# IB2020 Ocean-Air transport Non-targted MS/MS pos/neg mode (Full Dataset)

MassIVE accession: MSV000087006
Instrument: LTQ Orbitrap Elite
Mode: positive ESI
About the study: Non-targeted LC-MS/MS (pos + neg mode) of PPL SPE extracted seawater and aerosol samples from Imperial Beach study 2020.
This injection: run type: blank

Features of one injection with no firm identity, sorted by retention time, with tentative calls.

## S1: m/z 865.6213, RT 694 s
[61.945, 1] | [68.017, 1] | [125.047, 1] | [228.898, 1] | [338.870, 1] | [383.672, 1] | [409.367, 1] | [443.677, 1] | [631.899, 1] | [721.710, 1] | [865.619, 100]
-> Composition C44H90NaO14+; not identified further. This ion alone may not settle the call.

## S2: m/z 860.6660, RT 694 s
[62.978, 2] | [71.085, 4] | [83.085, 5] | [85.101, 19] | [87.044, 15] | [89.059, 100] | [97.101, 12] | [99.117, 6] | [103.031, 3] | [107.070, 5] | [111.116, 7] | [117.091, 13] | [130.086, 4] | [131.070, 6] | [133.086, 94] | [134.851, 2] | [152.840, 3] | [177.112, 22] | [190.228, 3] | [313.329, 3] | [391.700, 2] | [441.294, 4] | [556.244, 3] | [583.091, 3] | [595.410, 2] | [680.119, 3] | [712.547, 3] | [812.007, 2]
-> [M+NH4]+ of C44H90O14; a weak lead is CCCCCCCCCCCCCCCCCCOCCOCCOCCOCCOCCOCCOCCOCCOCCOCCOCCOCCOCCO or something close to it. Likely class: Organooxygen compounds.
Fragment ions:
177.112 C8H17O4+
133.086 C6H13O3+
131.070 C6H11O3+
117.091 C6H13O2+
111.116 C8H15+
107.070 C4H11O3+
99.117 C7H15+
97.101 C7H13+
89.059 C4H9O2+
87.044 C4H7O2+
85.101 C6H13+
83.085 C6H11+
71.085 C5H11+
Possible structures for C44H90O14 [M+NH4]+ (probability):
CCCCCCCCCCCCCCCCCCOCCOCCOCCOCCOCCOCCOCCOCCOCCOCCOCCOCCOCCO 0.59
other 0.41

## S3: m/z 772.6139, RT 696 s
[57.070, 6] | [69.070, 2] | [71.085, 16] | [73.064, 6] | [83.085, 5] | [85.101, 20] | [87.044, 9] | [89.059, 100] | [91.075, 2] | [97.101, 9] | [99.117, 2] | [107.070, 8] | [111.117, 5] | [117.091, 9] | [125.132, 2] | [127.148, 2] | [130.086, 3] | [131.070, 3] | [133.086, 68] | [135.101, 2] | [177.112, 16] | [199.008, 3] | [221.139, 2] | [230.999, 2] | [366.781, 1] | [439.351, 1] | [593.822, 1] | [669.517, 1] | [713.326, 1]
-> [M+NH4]+ of C40H82O12; a weak lead is CCCCCCCCCCCCCCCCCCOCCOCCOCCOCCOCCOCCOCCOCCOCCOCCOCCO or something close to it. Likely class: Organooxygen compounds.
Fragment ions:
177.112 C8H17O4+
133.086 C6H13O3+
117.091 C6H13O2+
111.117 C8H15+
107.070 C4H11O3+
97.101 C7H13+
89.059 C4H9O2+
87.044 C4H7O2+
85.101 C6H13+
83.085 C6H11+
73.064 C4H9O+
71.085 C5H11+
57.070 C4H9+
Possible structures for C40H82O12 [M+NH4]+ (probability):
CCCCCCCCCCCCCCCCCCOCCOCCOCCOCCOCCOCCOCCOCCOCCOCCOCCO 0.58
other 0.42

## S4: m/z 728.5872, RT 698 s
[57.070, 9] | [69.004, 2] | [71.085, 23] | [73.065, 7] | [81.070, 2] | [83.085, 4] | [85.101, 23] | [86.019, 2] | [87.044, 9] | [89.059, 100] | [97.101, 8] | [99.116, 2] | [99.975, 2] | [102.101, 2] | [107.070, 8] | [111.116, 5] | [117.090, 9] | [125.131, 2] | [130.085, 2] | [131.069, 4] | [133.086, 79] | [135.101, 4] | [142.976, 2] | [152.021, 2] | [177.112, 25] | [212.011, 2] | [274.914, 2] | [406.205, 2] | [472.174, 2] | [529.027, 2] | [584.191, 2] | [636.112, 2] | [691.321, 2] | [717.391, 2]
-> [M+NH4]+ of C38H78O11; a weak lead is CCCCCCCCCCCCCCCCCCOCCOCCOCCOCCOCCOCCOCCOCCOCCOCCO or something close to it. Likely class: Organooxygen compounds.
Fragment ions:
135.101 C6H15O3+
117.090 C6H13O2+
111.116 C8H15+
107.070 C4H11O3+
97.101 C7H13+
87.044 C4H7O2+
85.101 C6H13+
83.085 C6H11+
73.065 C4H9O+
71.085 C5H11+
57.070 C4H9+
Possible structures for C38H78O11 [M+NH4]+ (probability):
CCCCCCCCCCCCCCCCCCOCCOCCOCCOCCOCCOCCOCCOCCOCCOCCO 0.52
other 0.48

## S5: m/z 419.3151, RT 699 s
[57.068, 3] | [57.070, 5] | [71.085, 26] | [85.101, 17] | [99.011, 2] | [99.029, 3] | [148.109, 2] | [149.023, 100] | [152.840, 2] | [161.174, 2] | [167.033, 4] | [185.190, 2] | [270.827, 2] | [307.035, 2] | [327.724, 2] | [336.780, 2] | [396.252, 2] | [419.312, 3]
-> Formula candidates: C26H43O4+ (63% of fragment height). The first would be C26H42O4 as [M+H]+. Under C26H43O4+: peaks explained: 149.023 C8H5O3+, 85.101 C6H13+, 71.085 C5H11+, 57.070 C4H9+. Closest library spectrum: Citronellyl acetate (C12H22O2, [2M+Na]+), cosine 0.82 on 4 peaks; too weak to name it.

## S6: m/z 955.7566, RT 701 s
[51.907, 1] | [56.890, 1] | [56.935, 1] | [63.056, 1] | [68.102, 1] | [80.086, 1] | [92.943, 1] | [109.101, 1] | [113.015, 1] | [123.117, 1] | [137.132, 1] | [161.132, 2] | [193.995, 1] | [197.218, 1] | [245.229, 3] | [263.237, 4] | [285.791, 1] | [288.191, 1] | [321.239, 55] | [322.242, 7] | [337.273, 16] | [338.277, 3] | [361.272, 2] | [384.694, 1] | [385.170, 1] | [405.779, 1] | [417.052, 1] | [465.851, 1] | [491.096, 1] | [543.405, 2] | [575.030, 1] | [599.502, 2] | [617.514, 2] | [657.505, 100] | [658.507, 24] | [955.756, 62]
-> Tentative composition C57H104NaO9+.
Fragment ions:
955.756 C57H104NaO9+ precursor
337.273 C21H37O3+
263.237 C18H31O+

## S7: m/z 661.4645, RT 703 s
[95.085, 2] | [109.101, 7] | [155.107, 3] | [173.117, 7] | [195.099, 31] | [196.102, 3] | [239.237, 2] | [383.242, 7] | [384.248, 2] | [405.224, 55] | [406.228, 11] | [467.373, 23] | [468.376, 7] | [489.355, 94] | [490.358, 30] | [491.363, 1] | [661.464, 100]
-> Tentative composition C37H66NaO8+.
Fragment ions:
661.464 C37H66NaO8+ precursor
405.224 C21H34NaO6+
195.099 C9H16NaO3+
173.117 C9H17O3+
109.101 C8H13+

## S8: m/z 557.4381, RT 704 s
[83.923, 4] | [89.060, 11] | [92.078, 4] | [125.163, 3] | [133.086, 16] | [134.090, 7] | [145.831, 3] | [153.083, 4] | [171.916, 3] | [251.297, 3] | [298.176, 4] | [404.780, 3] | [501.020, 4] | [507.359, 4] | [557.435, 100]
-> Tentative composition C30H62NaO7+. This ion alone may not settle the call.

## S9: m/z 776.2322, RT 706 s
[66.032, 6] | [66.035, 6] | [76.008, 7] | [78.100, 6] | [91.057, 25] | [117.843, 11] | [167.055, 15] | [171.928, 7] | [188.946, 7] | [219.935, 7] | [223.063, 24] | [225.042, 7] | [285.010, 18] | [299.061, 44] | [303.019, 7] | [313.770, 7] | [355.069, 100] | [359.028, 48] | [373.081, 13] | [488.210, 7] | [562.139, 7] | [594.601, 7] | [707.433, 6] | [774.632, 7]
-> Likely siloxane background ion.

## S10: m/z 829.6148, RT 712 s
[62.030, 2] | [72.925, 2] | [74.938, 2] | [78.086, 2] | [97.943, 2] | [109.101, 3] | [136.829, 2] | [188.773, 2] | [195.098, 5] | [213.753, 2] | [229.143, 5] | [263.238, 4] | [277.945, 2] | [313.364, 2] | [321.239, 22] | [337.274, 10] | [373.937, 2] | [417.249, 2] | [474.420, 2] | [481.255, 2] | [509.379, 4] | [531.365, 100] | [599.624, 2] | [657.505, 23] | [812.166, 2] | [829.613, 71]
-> Tentative composition C48H86NaO9+.
Fragment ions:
829.613 C48H86NaO9+ precursor
337.274 C21H37O3+
229.143 C12H21O4+
195.098 C9H16NaO3+

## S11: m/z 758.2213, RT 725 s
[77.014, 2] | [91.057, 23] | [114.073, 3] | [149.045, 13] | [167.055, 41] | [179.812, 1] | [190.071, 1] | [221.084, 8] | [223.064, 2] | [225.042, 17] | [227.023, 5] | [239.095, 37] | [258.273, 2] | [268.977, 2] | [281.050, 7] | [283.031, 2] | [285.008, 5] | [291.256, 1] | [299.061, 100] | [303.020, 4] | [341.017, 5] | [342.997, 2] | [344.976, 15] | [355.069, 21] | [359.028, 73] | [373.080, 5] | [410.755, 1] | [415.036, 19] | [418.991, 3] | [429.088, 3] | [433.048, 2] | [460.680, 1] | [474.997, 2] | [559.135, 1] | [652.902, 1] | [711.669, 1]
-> Likely siloxane background ion.

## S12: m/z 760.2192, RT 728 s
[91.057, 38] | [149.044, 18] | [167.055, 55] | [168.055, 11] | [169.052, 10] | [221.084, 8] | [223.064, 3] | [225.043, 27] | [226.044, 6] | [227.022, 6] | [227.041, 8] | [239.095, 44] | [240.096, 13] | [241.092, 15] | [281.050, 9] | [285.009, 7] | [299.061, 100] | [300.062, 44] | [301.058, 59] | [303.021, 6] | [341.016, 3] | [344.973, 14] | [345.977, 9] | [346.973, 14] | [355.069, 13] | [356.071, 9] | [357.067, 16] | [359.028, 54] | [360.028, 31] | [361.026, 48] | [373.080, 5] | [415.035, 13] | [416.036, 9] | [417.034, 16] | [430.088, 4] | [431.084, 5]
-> Likely siloxane background ion.

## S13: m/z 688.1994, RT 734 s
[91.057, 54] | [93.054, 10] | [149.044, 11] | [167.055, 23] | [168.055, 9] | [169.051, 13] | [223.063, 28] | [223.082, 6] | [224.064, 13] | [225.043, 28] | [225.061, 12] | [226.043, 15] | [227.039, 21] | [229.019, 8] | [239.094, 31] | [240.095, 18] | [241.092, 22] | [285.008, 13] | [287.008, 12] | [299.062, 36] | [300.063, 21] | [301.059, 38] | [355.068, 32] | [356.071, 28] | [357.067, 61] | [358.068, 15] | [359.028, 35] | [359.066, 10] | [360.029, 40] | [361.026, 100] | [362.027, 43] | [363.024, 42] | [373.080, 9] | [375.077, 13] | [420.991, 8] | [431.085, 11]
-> Formula: undetermined. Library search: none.

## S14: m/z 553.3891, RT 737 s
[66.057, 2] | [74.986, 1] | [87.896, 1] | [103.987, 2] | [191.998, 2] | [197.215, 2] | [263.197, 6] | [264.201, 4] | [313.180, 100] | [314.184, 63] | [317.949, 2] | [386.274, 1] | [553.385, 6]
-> C30H58NaO5S+; most likely C30H58O5S as [M+Na]+. No structure assigned.
Fragment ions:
553.385 C30H58NaO5S+ precursor
263.197 C15H28NaO2+
Possible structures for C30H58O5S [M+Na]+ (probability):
Didodecyl 3,3'-sulphinylbispropionate, CCCCCCCCCCCCOC(=O)CC[S+]([O-])CCC(=O)OCCCCCCCCCCCC 0.37
other 0.63

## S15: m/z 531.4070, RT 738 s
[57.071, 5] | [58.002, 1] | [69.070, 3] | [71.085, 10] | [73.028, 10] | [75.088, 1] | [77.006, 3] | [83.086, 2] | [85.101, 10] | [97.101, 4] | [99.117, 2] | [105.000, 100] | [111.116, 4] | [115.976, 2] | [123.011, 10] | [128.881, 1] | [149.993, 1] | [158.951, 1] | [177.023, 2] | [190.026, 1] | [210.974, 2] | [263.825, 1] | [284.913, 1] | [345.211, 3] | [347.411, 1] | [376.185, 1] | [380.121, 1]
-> [M+H]+ of C30H58O5S; probably CCCCCCCCCCCCOC(=O)CCSCCC(=O)OCCCCCCC(O)CCCCC or a near isomer.
Fragment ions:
123.011 C3H7O3S+
105.000 C3H5O2S+
97.101 C7H13+
85.101 C6H13+
73.028 C3H5O2+
71.085 C5H11+
57.071 C4H9+
Possible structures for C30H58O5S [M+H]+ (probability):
Didodecyl 3,3'-sulphinylbispropionate, CCCCCCCCCCCCOC(=O)CC[S+]([O-])CCC(=O)OCCCCCCCCCCCC 0.30
CCCCCCCCCCCCOC(=O)CCSCCC(=O)OCCCCCCC(O)CCCCC 0.05
CCCCCCCCCCCCOC(=O)CCSCC(O)C(=O)OCCCCCCCCCCCC 0.04
CC(C)CCCCCCCCCOC(=O)CC[S+]([O-])CCC(=O)OCCCCCCCCCC(C)C (in silico) 0.03
CCCCCCCCCCCCOC(=O)CCSCCC(=O)OCCCCCCCCCCCCO (in silico) 0.03
other 0.55

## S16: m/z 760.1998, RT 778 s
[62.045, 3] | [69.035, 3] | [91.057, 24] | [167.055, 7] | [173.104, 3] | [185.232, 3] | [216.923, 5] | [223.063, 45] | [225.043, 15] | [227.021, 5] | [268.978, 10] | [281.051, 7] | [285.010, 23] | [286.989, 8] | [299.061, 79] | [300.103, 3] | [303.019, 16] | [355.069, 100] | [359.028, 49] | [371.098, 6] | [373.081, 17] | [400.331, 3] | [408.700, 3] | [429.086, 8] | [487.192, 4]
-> Likely siloxane background ion.
